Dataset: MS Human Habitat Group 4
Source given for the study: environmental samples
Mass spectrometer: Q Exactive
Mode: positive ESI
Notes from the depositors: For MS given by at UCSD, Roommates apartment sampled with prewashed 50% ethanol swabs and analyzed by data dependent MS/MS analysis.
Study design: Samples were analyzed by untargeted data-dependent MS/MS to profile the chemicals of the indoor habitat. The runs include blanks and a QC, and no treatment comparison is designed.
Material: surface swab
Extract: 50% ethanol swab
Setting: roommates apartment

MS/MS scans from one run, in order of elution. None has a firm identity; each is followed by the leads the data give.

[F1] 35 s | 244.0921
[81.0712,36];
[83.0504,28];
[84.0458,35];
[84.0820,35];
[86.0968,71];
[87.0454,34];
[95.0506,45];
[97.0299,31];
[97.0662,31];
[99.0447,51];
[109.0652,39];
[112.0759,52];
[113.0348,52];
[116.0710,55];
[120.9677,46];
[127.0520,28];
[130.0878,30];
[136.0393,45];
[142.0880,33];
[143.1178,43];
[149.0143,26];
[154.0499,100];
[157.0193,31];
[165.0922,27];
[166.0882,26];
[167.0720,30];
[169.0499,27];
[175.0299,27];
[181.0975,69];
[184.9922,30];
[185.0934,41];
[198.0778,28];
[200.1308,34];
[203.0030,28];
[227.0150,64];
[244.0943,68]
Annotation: Low-mass fragments fit 116.0710 C5H10NO2+, 113.0348 C4H5N2O2+, 99.0447 C5H7O2+, 86.0968 C5H12N+. Often a marker: 86.0968 (leucine or isoleucine immonium); isomers are possible.

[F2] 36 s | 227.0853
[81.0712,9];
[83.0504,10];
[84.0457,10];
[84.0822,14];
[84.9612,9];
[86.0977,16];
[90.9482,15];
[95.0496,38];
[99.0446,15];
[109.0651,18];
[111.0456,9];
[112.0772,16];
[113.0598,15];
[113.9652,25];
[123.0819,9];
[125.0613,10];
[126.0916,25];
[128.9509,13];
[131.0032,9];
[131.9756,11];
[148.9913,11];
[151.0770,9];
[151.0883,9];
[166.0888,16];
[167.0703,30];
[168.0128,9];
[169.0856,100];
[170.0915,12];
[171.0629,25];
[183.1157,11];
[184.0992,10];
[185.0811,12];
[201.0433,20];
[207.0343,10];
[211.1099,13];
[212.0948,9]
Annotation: Low-mass fragments fit 126.0916 C7H12NO+, 109.0651 C7H9O+, 99.0446 C5H7O2+, 95.0496 C6H7O+.

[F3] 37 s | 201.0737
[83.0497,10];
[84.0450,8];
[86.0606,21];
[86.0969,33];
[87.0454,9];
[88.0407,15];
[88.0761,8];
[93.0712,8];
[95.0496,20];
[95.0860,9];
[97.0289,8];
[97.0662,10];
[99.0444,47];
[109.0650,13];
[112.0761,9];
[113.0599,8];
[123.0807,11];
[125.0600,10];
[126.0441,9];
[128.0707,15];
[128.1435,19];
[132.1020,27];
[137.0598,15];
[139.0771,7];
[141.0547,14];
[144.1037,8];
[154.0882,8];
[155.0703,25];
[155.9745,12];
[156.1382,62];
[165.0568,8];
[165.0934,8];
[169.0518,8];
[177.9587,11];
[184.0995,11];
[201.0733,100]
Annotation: Low-mass fragments fit 84.0450 C4H6NO+.

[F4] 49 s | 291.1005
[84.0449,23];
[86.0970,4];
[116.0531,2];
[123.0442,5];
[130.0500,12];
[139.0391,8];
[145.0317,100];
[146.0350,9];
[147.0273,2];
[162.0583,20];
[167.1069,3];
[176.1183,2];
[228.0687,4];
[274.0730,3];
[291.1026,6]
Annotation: [M+H]+ of C11H18N2O5S; best candidate, uncertain: CC=CSCC(NC(=O)CCC(N)C(=O)O)C(=O)O. Likely class: Carboxylic acids and derivatives.
Ranked candidates for C11H18N2O5S [M+H]+: 0.63 CC=CSCC(NC(=O)CCC(N)C(=O)O)C(=O)O | 0.37 none of these
Peak assignments: 84.0449 = C4H6NO+ | 86.0970 = C5H12N+ | 123.0442 = C7H7O2+ (loss of C4H12N2O3S) | 130.0500 = C5H8NO3+ (loss of C6H11NO2S) | 139.0391 = C7H7O3+ (loss of C4H12N2O2S) | 145.0317 = C6H9O2S+ (loss of C5H10N2O3) | 162.0583 = C6H12NO2S+ (loss of C5H7NO3) | 291.1026 = C11H19N2O5S+ precursor

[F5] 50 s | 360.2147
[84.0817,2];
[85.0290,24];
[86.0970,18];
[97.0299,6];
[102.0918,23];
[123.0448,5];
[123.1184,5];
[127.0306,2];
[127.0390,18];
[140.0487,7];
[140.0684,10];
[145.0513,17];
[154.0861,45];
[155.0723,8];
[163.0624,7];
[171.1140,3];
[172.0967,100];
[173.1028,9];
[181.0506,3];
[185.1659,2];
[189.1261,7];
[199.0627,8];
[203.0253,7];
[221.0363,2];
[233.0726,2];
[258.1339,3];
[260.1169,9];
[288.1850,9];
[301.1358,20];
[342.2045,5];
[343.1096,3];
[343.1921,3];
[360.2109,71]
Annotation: Low-mass fragments fit 102.0918 C5H12NO+, 86.0970 C5H12N+, 85.0290 C4H5O2+. Often a marker: 86.0970 (leucine or isoleucine immonium); isomers are possible.

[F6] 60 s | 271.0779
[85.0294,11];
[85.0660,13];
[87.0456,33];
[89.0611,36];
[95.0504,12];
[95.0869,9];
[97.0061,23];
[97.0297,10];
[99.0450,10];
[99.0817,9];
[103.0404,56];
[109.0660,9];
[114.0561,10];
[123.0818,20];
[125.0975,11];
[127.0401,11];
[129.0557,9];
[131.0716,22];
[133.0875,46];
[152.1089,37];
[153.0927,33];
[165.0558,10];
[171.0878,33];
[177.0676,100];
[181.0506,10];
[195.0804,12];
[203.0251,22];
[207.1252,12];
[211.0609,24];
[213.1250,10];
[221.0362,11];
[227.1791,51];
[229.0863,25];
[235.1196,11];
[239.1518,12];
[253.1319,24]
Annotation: Low-mass fragments fit 99.0450 C5H7O2+, 85.0294 C4H5O2+.

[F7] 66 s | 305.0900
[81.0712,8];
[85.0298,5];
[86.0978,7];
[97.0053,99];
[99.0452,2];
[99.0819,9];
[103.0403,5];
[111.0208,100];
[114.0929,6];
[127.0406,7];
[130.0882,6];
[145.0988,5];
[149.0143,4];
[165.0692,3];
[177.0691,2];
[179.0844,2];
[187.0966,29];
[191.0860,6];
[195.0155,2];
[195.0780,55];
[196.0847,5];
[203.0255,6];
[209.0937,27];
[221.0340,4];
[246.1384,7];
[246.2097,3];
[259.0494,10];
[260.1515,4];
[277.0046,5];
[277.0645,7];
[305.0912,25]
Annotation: Tentative composition C9H23O7P2+.
Peak assignments: 97.0053 = CH6O3P+ | 111.0208 = C2H8O3P+ (loss of C7H15O4P) | 187.0966 = C9H15O4+ (loss of H8O3P2) | 195.0780 = C7H16O4P+ (loss of C2H7O3P) | 209.0937 = C8H18O4P+ (loss of CH5O3P) | 259.0494 = C7H17O6P2+ (loss of C2H6O) | 305.0912 = C9H23O7P2+ precursor

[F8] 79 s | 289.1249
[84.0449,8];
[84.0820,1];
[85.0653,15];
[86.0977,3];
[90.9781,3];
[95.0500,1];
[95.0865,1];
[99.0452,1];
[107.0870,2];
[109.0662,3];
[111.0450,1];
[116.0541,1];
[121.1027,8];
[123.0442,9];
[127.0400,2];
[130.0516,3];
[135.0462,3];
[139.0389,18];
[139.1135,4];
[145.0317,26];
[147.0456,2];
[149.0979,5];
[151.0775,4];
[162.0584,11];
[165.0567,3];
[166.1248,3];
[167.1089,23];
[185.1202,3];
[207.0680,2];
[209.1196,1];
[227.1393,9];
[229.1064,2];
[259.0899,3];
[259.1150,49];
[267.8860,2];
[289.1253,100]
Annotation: Losses from the precursor: CH2O to 259.1150. Low-mass fragments fit 85.0653 C5H9O+, 84.0449 C4H6NO+. Often a marker: 84.0449 (glutamate or glutamine fragment); isomers are possible.

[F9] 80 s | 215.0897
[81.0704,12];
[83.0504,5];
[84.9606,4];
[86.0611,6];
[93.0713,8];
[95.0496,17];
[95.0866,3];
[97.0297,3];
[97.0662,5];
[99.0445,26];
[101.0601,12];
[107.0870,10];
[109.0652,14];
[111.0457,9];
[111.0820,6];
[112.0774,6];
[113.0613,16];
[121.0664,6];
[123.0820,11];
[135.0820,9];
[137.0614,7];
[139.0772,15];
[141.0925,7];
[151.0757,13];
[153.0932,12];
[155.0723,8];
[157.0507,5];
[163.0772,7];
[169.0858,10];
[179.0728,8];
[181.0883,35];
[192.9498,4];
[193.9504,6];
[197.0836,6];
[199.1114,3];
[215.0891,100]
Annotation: Tentative composition C8H16NaO5+. Another ion of the same compound would help confirm this.

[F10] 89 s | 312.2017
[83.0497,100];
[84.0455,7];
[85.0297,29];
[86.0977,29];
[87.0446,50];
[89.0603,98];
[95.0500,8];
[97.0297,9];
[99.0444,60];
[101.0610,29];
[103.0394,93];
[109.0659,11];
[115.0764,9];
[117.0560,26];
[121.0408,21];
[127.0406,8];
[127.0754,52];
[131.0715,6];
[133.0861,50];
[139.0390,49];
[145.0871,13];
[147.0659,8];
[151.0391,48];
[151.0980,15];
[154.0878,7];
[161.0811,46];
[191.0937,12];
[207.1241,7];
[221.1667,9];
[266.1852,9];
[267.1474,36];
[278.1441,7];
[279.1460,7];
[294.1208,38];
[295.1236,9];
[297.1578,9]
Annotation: Tentative composition C13H30NO7+. The call may need more than this one scan.
Peak assignments: 83.0497 = C5H7O+ | 87.0446 = C4H7O2+ | 89.0603 = C4H9O2+ | 95.0500 = C6H7O+ | 99.0444 = C5H7O2+ | 103.0394 = C4H7O3+ | 115.0764 = C6H11O2+ (loss of C7H19NO5) | 127.0754 = C7H11O2+ (loss of C6H19NO5) | 139.0390 = C7H7O3+ (loss of C6H23NO4) | 145.0871 = C7H13O3+ (loss of C6H17NO4) | 147.0659 = C6H11O4+ (loss of C7H19NO3) | 151.0391 = C8H7O3+ (loss of C5H23NO4) | 161.0811 = C7H13O4+ (loss of C6H17NO3) | 207.1241 = C9H19O5+ (loss of C4H11NO2)

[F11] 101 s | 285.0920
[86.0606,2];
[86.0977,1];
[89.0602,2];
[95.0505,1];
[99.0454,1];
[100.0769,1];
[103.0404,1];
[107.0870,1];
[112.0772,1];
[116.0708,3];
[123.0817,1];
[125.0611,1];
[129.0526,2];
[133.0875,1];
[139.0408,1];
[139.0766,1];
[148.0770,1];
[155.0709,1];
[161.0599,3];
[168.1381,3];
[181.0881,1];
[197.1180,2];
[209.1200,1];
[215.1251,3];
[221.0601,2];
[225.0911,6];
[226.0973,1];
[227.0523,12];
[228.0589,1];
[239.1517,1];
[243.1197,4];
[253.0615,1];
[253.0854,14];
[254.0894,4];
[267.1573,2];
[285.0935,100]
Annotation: Low-mass fragments fit 155.0709 C8H11O3+, 116.0708 C5H10NO2+, 89.0602 C4H9O2+, 86.0606 C4H8NO+. Often a marker: 89.0602 (polyethylene glycol unit); isomers are possible.

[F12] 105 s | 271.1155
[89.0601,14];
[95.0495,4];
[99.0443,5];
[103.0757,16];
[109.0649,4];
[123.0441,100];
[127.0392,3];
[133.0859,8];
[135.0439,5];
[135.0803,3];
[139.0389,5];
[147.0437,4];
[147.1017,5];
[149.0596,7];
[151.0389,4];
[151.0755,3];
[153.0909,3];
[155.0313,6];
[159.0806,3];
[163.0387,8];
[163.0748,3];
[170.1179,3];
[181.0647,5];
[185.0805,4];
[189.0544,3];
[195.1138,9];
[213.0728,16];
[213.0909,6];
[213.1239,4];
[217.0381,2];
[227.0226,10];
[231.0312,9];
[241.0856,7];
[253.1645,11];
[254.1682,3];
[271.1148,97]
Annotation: Low-mass fragments fit 103.0757 C5H11O2+, 99.0443 C5H7O2+, 89.0601 C4H9O2+.

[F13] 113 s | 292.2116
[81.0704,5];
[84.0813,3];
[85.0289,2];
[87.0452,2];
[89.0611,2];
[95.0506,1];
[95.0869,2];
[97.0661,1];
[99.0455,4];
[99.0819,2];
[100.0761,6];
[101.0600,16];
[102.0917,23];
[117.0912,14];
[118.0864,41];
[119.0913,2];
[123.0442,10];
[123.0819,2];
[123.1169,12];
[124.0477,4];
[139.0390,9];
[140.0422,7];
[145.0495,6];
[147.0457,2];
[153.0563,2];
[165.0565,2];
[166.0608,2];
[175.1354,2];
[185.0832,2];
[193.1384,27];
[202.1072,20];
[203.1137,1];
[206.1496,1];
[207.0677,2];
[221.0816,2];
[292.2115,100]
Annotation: Low-mass fragments fit 118.0864 C5H12NO2+, 102.0917 C5H12NO+, 101.0600 C5H9O2+, 100.0761 C5H10NO+, 85.0289 C4H5O2+, 84.0813 C5H10N+, 81.0704 C6H9+.

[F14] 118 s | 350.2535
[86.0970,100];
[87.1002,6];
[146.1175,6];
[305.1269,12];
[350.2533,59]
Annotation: Tentative formulas, best first: C17H36NO6+, score 0.66. Low-mass fragments fit 86.0970 C5H12N+. Often a marker: 86.0970 (leucine or isoleucine immonium); isomers are possible.

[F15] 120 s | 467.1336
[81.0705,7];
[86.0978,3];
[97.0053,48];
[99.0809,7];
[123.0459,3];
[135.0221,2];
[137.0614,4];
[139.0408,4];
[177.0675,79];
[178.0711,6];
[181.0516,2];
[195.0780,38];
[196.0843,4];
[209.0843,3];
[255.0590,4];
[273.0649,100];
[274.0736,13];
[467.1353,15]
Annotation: Low-mass fragments fit 99.0809 C6H11O+, 81.0705 C6H9+.
